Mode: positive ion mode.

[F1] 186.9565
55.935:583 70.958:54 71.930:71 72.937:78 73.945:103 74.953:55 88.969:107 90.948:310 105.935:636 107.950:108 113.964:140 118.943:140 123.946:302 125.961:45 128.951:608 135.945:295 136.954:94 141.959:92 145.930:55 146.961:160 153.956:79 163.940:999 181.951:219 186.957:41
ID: Reads as inorganic or metal-containing ion. tR 867 s.

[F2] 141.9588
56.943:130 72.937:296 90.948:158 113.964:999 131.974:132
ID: Reads as inorganic or metal-containing ion. tR 919 s.

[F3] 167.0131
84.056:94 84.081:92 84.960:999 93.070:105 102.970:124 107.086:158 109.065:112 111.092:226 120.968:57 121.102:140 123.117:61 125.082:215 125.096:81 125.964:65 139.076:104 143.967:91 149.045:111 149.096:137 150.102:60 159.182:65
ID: Reads as inorganic or metal-containing ion. A better scan would help confirm this. tR 902 s.

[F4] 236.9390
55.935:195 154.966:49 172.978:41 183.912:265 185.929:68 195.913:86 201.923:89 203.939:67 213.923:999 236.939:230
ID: Reads as inorganic or metal-containing ion. tR 895 s.

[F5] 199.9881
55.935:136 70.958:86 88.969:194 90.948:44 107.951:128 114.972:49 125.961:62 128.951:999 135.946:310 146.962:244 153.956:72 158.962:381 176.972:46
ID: Reads as inorganic or metal-containing ion. tR 901 s.

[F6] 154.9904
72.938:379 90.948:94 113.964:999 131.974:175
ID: Reads as inorganic or metal-containing ion. tR 872 s.

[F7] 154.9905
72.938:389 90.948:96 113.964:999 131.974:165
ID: Reads as inorganic or metal-containing ion. tR 902 s.

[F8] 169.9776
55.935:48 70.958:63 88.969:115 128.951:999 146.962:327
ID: Reads as inorganic or metal-containing ion. tR 899 s.

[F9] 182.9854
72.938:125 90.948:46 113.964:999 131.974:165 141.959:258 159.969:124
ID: Reads as inorganic or metal-containing ion. tR 914 s.

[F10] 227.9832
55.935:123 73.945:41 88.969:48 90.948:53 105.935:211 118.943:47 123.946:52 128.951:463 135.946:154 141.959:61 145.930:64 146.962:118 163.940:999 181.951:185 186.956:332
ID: Reads as inorganic or metal-containing ion. tR 878 s.

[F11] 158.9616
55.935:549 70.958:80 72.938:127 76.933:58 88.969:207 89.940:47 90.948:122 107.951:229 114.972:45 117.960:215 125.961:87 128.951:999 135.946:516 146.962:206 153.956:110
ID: Reads as inorganic or metal-containing ion. tR 870 s.

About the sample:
MS platform: Q Exactive
Run type: blank
Project: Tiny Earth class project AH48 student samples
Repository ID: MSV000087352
